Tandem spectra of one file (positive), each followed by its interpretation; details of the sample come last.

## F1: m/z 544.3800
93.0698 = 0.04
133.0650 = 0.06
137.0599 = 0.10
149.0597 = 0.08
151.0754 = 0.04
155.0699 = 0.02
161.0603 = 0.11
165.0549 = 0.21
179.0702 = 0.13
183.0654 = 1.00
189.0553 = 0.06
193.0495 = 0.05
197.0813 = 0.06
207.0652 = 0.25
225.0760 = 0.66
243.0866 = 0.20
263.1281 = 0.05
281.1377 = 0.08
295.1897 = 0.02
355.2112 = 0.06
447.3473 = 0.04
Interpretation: By mass alone: 137.0599 C8H9O2+. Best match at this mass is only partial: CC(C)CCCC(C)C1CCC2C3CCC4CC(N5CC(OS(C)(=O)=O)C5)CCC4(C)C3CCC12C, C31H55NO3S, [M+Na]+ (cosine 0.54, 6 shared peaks). Observed at 11.5 min.

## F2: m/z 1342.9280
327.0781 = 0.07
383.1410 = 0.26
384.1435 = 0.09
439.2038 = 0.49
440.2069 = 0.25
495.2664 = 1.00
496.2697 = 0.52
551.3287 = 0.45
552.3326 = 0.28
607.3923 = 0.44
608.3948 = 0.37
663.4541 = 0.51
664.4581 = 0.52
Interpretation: Composition C84H130NO8P2+; not identified further. Another ion of the same compound would help confirm this. Some main peaks are unassigned, so the spectrum may be mixed. Observed at 11.5 min.

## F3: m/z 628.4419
121.0649 = 0.09 C8H9O+
137.0598 = 0.22 C8H9O2+
154.0863 = 0.16 C8H12NO2+
154.1226 = 0.10 C9H16NO+
172.0970 = 0.06 C8H14NO3+
182.0814 = 0.07 C9H12NO3+
183.0654 = 0.24 C9H11O4+
238.1434 = 0.11 C13H20NO3+
242.1029 = 0.06 C11H16NO5+
266.1382 = 0.07 C14H20NO4+
266.2117 = 0.08 C16H28NO2+
284.1490 = 1.00 C14H22NO5+
299.0617 = 0.05
308.1483 = 0.10
309.1531 = 0.10
326.1588 = 0.05
344.1704 = 0.08 C16H26NO7+
355.0699 = 0.05
396.2750 = 0.81 C22H38NO5+
456.2962 = 0.32 C24H42NO7+
508.4025 = 0.11
568.4216 = 0.66 C32H58NO7+
Interpretation: C34H62NO9+; most likely C34H61NO9 as [M+H]+. No structure assigned. Estimated probability 0.77. Observed at 11.5 min.

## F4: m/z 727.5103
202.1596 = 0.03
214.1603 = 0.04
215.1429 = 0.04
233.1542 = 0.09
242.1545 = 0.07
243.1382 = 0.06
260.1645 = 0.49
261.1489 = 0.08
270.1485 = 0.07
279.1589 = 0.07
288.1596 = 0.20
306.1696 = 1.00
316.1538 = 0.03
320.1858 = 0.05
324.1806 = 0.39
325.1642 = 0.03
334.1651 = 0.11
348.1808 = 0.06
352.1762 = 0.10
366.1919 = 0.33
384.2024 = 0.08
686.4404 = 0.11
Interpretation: Tentative formulas, best first: C39H71N2O10+ 0.55. Assuming C39H71N2O10+: assigned ions: 384.2024 C19H30NO7+, 366.1919 C19H28NO6+, 352.1762 C18H26NO6+, 348.1808 C19H26NO5+, 334.1651 C18H24NO5+, 324.1806 C17H26NO5+, 320.1858 C18H26NO4+, 306.1696 C17H24NO4+, 288.1596 C17H22NO3+, 279.1589 C16H23O4+, 270.1485 C17H20NO2+, 261.1489 C16H21O3+, 260.1645 C16H22NO2+, 243.1382 C16H19O2+, 242.1545 C16H20NO+, 233.1542 C15H21O2+. Observed at 11.5 min.

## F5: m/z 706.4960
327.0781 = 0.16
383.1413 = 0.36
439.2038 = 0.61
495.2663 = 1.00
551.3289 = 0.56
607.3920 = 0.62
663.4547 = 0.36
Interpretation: Tentative formulas, best first: C44H69NO4P+ 0.13. Observed at 11.5 min.

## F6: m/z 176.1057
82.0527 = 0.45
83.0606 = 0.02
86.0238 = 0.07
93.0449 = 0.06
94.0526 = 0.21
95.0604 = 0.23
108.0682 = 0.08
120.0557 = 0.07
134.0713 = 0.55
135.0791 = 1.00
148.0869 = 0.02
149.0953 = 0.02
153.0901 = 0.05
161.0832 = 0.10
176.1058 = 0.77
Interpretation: By mass alone: 134.0713 C7H8N3+, 120.0557 C6H6N3+. Observed at 11.6 min.

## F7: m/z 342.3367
76.0760 = 1.00 C3H10NO+
324.3266 = 0.27 C21H42NO+
325.3093 = 0.07
342.3369 = 0.26 C21H44NO2+ precursor
Interpretation: [M+H]+ of C21H43NO2; a weak lead is N-(2-hydroxypropyl)octadecanamide, CCCCCCCCCCCCCCCCCC(=O)NCC(C)O or something close to it. Estimated probability 0.58. Observed at 11.6 min.
Candidates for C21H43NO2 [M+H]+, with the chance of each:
- N-(2-hydroxypropyl)octadecanamide, CCCCCCCCCCCCCCCCCC(=O)NCC(C)O, p=0.58
- other, p=0.42

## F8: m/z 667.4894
176.1433 = 0.03
207.1381 = 0.12 C13H19O2+
216.1382 = 0.03
234.1491 = 0.46 C14H20NO2+
235.1335 = 0.03
244.1343 = 0.07 C15H18NO2+
262.1437 = 0.20 C15H20NO3+
280.1541 = 1.00 C15H22NO4+
280.1848 = 0.03
290.1385 = 0.02
298.1642 = 0.05 C15H24NO5+
308.1476 = 0.02
322.1664 = 0.17 C17H24NO5+
340.1771 = 0.07 C17H26NO6+
452.3044 = 0.02
Interpretation: Best ion formula, uncertain: C37H67N2O8+. Estimated probability 0.53. Observed at 11.6 min.

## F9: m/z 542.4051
82.0653 = 0.02
110.0602 = 0.16 C6H8NO+
128.0707 = 0.16 C6H10NO2+
139.0389 = 0.03
156.0657 = 0.49 C7H10NO3+
166.1230 = 0.06 C10H16NO+
174.0763 = 0.07 C7H12NO4+
194.1178 = 0.03
198.0754 = 0.05 C9H12NO4+
212.1284 = 0.14 C11H18NO3+
222.1131 = 0.04
223.1171 = 0.02
240.1232 = 0.35 C12H18NO4+
240.1958 = 0.04
258.1336 = 0.67 C12H20NO5+
310.2011 = 0.04 C17H28NO4+
324.2535 = 0.03
328.2133 = 0.05 C17H30NO5+
352.2499 = 0.04 C20H34NO4+
370.2594 = 0.61 C20H36NO5+
482.3844 = 1.00 C28H52NO5+
Interpretation: C30H56NO7+; most likely C30H55NO7 as [M+H]+. No structure assigned. Estimated probability 0.73. Observed at 11.6 min.

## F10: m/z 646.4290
189.1274 = 0.03 C13H17O+
207.1382 = 0.04 C13H19O2+
216.1001 = 0.03 C11H15NNaO2+
216.1386 = 0.06 C14H18NO+
217.1226 = 0.01 C14H17O2+
225.1123 = 0.02 C12H17O4+
234.1491 = 0.14 C14H20NO2+
235.1329 = 0.02 C14H19O3+
244.1334 = 0.04 C15H18NO2+
262.1438 = 0.07 C15H20NO3+
280.1541 = 0.12 C15H22NO4+
283.2632 = 0.02 C18H35O2+
302.1353 = 0.02
308.1486 = 0.01 C16H22NO5+
362.1581 = 0.05 C17H25NNaO6+
391.2100 = 0.02 C20H32NaO6+
414.2628 = 0.03 C23H37NNaO4+
474.2829 = 0.11 C25H41NNaO6+
526.3849 = 0.02
534.3046 = 0.05 C27H45NNaO8+
586.4091 = 0.16 C33H57NNaO6+
646.4297 = 1.00 C35H61NNaO8+ precursor
Interpretation: C35H61NNaO8+; most likely C35H61NO8 as [M+Na]+. No structure assigned. Estimated probability 0.75. Observed at 11.6 min.

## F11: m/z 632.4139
80.0497 = 0.02
107.0854 = 0.02 C8H11+
116.8822 = 0.02
138.0676 = 0.02
161.1328 = 0.08 C12H17+
169.0471 = 0.02
179.1044 = 0.02
201.1258 = 0.02
205.1227 = 0.13 C13H17O2+
211.0977 = 0.02 C11H15O4+
220.1341 = 0.03 C13H18NO2+
248.1282 = 0.51 C14H18NO3+
257.1023 = 0.02 C12H17O6+
266.1386 = 0.42 C14H20NO4+
284.1479 = 0.17 C12H23NNaO5+
293.1718 = 0.39 C15H26NaO4+
319.1887 = 0.08 C17H28NaO4+
365.1917 = 0.03
460.2655 = 0.07
477.3192 = 0.10 C26H46NaO6+
572.3882 = 0.03
632.4140 = 1.00 C34H59NNaO8+ precursor
Interpretation: Best ion formula, uncertain: C34H59NNaO8+. Another ion of the same compound would help confirm this. Estimated probability 0.58. Observed at 11.6 min.

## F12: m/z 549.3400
91.0540 = 0.01
93.0701 = 0.05 C7H9+
121.0651 = 0.09 C8H9O+
137.0599 = 0.11 C8H9O2+
165.0546 = 0.08 C9H9O3+
183.0655 = 0.38 C9H11O4+
201.0385 = 0.01
265.0681 = 0.04 C11H14NaO6+
295.1906 = 0.12 C17H27O4+
317.1728 = 0.04 C17H26NaO4+
325.0889 = 0.01
376.1867 = 0.02
377.1925 = 0.08
437.2126 = 0.08
447.3475 = 0.01
489.3184 = 0.26 C27H46NaO6+
549.3398 = 1.00 C29H50NaO8+ precursor
Interpretation: Best ion formula, uncertain: C29H50NaO8+. Another ion of the same compound would help confirm this. Estimated probability 0.50. Observed at 11.6 min.

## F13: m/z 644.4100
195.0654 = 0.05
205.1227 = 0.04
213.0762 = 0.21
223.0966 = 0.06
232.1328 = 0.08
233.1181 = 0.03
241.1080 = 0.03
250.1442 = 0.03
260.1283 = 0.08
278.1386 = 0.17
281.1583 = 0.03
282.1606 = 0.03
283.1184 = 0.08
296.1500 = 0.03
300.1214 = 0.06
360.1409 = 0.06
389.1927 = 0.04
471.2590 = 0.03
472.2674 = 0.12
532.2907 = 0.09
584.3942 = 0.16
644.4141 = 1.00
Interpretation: Not annotated. Observed at 11.6 min.

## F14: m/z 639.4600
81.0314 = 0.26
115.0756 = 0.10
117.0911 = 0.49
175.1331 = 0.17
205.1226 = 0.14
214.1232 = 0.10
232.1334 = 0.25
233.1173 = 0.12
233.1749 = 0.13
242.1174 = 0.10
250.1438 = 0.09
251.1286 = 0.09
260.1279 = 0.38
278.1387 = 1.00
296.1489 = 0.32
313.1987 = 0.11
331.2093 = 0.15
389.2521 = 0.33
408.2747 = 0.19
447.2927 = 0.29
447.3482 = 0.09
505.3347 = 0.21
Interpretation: By mass alone: 117.0911 C6H13O2+, 115.0756 C6H11O2+. Observed at 11.6 min.

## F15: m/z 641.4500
171.0653 = 0.02
171.1167 = 0.02
188.1436 = 0.05 C13H18N+
189.1277 = 0.07 C13H17O+
190.1592 = 0.07 C13H20N+
207.1381 = 0.08 C13H19O2+
216.1387 = 0.22 C14H18NO+
217.1227 = 0.07 C14H17O2+
218.1541 = 0.03
234.1491 = 0.28 C14H20NO2+
235.1332 = 0.15 C14H19O3+
244.1334 = 0.12 C15H18NO2+
253.1435 = 0.11 C14H21O4+
262.1438 = 0.18 C15H20NO3+
280.1542 = 1.00 C15H22NO4+
298.1646 = 0.60 C15H24NO5+
317.1859 = 0.03
335.1963 = 0.05 C18H27N2O4+
340.1759 = 0.07 C17H26NO6+
410.2901 = 0.10 C23H40NO5+
447.3469 = 0.03
477.3193 = 0.21 C26H46NaO6+
Interpretation: Best ion formula, uncertain: C36H62N2NaO6+. Another ion of the same compound would help confirm this. Estimated probability 0.65. Observed at 11.6 min.

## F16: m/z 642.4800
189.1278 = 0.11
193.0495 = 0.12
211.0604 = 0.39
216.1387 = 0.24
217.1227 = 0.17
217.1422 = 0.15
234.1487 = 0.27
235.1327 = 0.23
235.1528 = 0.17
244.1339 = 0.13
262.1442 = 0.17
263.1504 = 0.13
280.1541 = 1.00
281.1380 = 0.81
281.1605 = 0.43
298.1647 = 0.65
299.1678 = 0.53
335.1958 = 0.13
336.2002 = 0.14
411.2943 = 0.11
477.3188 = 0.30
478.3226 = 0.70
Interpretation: Unassigned. Observed at 11.6 min.

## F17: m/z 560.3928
107.0492 = 0.02 C7H7O+
124.1122 = 0.02 C8H14N+
135.0804 = 0.01
153.0911 = 0.02 C9H13O2+
162.1279 = 0.02 C11H16N+
163.1118 = 0.05 C11H15O+
180.1385 = 0.01 C11H18NO+
181.0864 = 0.01 C10H13O3+
181.1225 = 0.01 C11H17O2+
190.1228 = 0.08 C12H16NO+
199.0965 = 0.04 C10H15O4+
208.1334 = 0.06 C12H18NO2+
218.1179 = 0.03 C13H16NO2+
236.1282 = 0.06 C13H18NO3+
254.1388 = 0.17 C13H20NO4+
276.1204 = 0.04 C13H19NNaO4+
305.1719 = 0.09 C16H26NaO4+
336.1418 = 0.01 C15H23NNaO6+
388.2462 = 0.16 C21H35NNaO4+
448.2673 = 0.09 C23H39NNaO6+
500.3712 = 0.19 C29H51NNaO4+
560.3928 = 1.00 C31H55NNaO6+ precursor
Interpretation: Best ion formula, uncertain: C31H55NNaO6+. Estimated probability 0.66. Observed at 11.7 min.

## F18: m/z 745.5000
165.1379 = 0.03
231.1493 = 0.09 C14H19N2O+
232.1323 = 0.03
244.1330 = 0.02
249.1597 = 0.14 C14H21N2O2+
250.1439 = 0.02
260.1267 = 0.04 C13H19NNaO3+
277.1546 = 0.20 C15H21N2O3+
278.1388 = 0.08 C15H20NO4+
295.1647 = 0.11 C15H23N2O4+
305.1500 = 0.02
379.2230 = 0.17 C20H31N2O5+
389.2774 = 0.02
407.2903 = 0.02
491.3501 = 0.12
529.3593 = 0.05
551.3727 = 0.08 C33H52NaO5+
573.3390 = 0.04 C31H50NaO8+
625.4493 = 0.03
663.4962 = 0.21 C38H67N2O7+
685.4760 = 0.76 C38H66N2NaO7+
745.4995 = 1.00 C40H70N2NaO9+ precursor
Interpretation: C40H70N2NaO9+; most likely C40H70N2O9 as [M+Na]+. No structure assigned. Estimated probability 0.71. Observed at 11.7 min.

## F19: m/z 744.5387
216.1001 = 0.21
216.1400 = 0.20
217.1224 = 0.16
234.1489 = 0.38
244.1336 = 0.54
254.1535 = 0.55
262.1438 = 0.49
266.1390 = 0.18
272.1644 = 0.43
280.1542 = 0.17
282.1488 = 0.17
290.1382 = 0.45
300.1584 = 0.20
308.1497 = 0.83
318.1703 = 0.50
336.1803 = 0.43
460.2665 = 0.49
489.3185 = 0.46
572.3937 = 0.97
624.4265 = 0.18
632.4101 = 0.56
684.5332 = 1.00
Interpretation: Tentative formulas, best first: C42H75NNaO8+ 0.17. Observed at 11.7 min.

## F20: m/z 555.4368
107.0491 = 0.03
121.1012 = 0.04
145.1014 = 0.04 C11H13+
147.1169 = 0.02
162.1280 = 0.06 C11H16N+
163.1119 = 0.09 C11H15O+
181.1221 = 0.06 C11H17O2+
190.1228 = 0.22 C12H16NO+
191.1068 = 0.05 C12H15O2+
208.1335 = 0.11 C12H18NO2+
209.1175 = 0.09 C12H17O3+
218.1177 = 0.05 C13H16NO2+
236.1283 = 1.00 C13H18NO3+
254.1388 = 0.82 C13H20NO4+
366.2642 = 0.11 C21H36NO4+
391.2833 = 0.02
443.2880 = 0.03
447.3481 = 0.03
Interpretation: Best ion formula, uncertain: C31H59N2O6+. Estimated probability 0.57. Observed at 11.7 min.

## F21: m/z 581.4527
121.1011 = 0.02
145.1010 = 0.02
162.1275 = 0.02
163.1123 = 0.04 C11H15O+
181.1230 = 0.03
190.1233 = 0.15 C12H16NO+
191.1077 = 0.03
208.1334 = 0.09 C12H18NO2+
209.1176 = 0.04 C12H17O3+
236.1283 = 0.97 C13H18NO3+
254.1389 = 1.00 C13H20NO4+
282.2775 = 0.03
366.2648 = 0.16 C21H36NO4+
475.1743 = 0.02
Interpretation: Best ion formula, uncertain: C33H61N2O6+. Estimated probability 0.65. Observed at 11.7 min.

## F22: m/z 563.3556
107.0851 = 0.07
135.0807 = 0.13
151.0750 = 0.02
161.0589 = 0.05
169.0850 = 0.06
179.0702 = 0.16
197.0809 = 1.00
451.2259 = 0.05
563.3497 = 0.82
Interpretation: By mass alone: 135.0807 C9H11O+, 107.0851 C8H11+. Observed at 11.7 min.

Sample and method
Sample origin: Pseudo-nitzschia subpacifica
MS platform: Q-Exactive
Sample metadata: extract: filtered (DOM); material: culture dissolved organic matter
Project: Pseudonitzschia Metabolomes
Tags: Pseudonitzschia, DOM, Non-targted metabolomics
